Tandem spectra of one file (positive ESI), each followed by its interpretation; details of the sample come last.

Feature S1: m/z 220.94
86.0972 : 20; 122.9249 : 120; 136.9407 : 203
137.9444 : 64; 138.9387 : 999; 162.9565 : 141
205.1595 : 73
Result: Likely inorganic or metal-containing ion. tR 866 s.

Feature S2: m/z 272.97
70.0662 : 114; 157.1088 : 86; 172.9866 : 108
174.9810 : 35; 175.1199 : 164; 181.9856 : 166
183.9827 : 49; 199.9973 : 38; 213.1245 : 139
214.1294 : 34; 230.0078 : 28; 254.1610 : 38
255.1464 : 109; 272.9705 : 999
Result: Likely inorganic or metal-containing ion. A better scan would help confirm this. tR 906 s.

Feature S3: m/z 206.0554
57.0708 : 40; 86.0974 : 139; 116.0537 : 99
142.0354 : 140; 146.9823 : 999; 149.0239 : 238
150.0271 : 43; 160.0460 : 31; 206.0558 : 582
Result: No confident match or formula. tR 889 s.

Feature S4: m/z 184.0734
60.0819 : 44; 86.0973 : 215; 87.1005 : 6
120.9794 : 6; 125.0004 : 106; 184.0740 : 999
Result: By mass alone: 86.0973 C5H12N+, 60.0819 C3H10N+. tR 881 s.

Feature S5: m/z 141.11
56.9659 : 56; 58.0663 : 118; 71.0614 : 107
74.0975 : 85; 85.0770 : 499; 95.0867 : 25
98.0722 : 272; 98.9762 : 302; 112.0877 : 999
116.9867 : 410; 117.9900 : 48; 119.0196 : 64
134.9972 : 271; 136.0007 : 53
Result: Unassigned. tR 887 s.

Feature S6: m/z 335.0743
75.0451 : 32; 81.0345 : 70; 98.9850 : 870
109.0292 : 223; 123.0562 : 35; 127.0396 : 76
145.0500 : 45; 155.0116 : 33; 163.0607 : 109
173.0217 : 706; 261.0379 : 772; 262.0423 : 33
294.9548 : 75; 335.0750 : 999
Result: By mass alone: 127.0396 C6H7O3+, 109.0292 C6H5O2+, 81.0345 C5H5O+. tR 903 s.

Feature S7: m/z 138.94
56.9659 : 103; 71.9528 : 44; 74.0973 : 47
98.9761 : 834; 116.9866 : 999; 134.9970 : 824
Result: Likely inorganic or metal-containing ion. tR 880 s.

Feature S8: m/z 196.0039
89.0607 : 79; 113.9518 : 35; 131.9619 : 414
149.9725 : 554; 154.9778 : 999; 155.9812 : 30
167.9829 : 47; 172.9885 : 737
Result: Likely inorganic or metal-containing ion. tR 879 s.

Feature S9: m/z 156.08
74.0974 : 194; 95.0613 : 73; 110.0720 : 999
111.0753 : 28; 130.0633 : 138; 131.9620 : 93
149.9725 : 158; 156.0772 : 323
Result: By mass alone: 74.0974 C4H12N+. tR 877 s.

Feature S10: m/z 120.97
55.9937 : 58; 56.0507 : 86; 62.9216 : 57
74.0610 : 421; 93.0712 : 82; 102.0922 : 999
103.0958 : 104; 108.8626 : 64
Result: Unassigned. tR 886 s.

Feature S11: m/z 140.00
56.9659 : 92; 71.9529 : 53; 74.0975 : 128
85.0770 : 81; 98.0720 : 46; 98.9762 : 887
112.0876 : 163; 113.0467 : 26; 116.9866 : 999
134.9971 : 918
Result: Likely inorganic or metal-containing ion. tR 908 s.

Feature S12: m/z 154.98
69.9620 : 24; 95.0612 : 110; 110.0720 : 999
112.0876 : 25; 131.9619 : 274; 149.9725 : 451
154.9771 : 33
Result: Likely inorganic or metal-containing ion. A better scan would help confirm this. tR 896 s.

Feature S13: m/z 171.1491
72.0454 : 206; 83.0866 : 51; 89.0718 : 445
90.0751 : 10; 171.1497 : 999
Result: By mass alone: 89.0718 C3H9N2O+, 83.0866 C6H11+, 72.0454 C3H6NO+. tR 879 s.

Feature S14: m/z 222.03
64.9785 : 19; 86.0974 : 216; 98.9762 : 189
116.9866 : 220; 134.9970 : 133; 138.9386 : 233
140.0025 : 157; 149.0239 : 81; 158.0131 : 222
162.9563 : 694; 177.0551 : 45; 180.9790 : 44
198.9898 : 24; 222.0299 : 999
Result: Reads as calcium adduct ion (CaC5H12NO6+). tR 876 s.

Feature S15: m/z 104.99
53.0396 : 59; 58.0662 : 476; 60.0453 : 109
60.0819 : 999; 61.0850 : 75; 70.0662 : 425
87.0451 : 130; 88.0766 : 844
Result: Unknown. tR 885 s.

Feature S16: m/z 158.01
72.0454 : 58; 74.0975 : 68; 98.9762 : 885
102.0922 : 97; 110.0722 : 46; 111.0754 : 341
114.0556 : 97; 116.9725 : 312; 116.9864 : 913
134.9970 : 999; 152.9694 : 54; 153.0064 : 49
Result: Likely inorganic or metal-containing ion. tR 880 s.

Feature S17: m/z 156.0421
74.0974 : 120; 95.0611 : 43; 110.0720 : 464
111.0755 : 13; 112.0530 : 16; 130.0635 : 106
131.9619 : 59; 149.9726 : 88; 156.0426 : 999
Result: No annotation. tR 876 s.

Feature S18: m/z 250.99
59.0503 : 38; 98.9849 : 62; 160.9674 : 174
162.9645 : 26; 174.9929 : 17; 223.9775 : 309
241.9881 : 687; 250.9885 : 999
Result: Likely inorganic or metal-containing ion. tR 866 s.

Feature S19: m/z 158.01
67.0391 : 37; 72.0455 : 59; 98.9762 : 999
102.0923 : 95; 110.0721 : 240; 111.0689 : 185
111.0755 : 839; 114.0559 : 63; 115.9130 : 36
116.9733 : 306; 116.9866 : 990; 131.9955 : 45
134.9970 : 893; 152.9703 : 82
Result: Reads as calcium adduct ion (CaC2H9NO3Na+). tR 901 s.

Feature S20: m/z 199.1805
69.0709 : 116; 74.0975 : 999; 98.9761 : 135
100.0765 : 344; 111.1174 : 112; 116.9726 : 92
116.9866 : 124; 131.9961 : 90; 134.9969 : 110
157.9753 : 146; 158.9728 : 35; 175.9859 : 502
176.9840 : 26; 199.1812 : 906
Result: By mass alone: 111.1174 C8H15+, 100.0765 C5H10NO+, 74.0975 C4H12N+, 69.0709 C5H9+. tR 886 s.

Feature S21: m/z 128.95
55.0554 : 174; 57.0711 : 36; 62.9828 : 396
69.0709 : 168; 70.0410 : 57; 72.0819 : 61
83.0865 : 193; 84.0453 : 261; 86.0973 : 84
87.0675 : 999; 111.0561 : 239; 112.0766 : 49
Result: Unknown. tR 905 s.

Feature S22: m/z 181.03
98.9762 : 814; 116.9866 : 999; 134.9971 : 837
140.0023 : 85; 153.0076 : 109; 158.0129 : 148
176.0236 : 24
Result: Reads as calcium adduct ion (CaC9H10Na+). tR 888 s.

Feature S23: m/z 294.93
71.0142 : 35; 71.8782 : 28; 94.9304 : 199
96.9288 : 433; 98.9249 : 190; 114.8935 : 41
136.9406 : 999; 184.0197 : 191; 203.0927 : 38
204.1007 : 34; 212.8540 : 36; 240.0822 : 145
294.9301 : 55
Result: Likely inorganic or metal-containing ion. tR 864 s.

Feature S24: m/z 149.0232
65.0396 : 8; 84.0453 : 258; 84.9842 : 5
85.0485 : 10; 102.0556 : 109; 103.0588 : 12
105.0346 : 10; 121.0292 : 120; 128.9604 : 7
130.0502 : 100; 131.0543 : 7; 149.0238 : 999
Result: By mass alone: 102.0556 C4H8NO2+, 84.0453 C4H6NO+. tR 873 s.

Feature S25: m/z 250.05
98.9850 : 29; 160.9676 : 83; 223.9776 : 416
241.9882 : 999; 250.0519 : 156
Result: Likely inorganic or metal-containing ion. tR 907 s.

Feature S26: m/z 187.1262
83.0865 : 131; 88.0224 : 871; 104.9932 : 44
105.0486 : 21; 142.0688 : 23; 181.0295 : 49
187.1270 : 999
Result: By mass alone: 83.0865 C6H11+. tR 869 s.

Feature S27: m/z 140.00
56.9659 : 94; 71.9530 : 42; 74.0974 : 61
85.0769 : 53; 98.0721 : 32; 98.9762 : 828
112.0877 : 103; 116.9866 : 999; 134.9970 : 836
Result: Likely inorganic or metal-containing ion. tR 876 s.

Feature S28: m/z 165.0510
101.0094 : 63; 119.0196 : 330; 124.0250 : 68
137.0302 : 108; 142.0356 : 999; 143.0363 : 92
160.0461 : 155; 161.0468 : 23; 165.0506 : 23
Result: Reads as magnesium adduct ion (MgC6H9N2O2+). tR 893 s.

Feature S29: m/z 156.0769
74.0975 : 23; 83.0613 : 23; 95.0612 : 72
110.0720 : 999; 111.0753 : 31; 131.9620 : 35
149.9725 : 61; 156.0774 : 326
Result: By mass alone: 95.0612 C5H7N2+. tR 888 s.

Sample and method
Organism: Avena barbata
Instrument: Q Exactive
Preparation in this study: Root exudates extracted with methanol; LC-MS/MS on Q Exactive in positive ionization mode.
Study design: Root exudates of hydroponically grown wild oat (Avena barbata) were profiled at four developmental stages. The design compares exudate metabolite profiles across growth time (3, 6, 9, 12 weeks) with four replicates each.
Method: positive mode, MS/MS, Q Exactive
Time: 6 weeks
Material: root exudate
Extract: methanol
Setting: hydroponic culture
Title: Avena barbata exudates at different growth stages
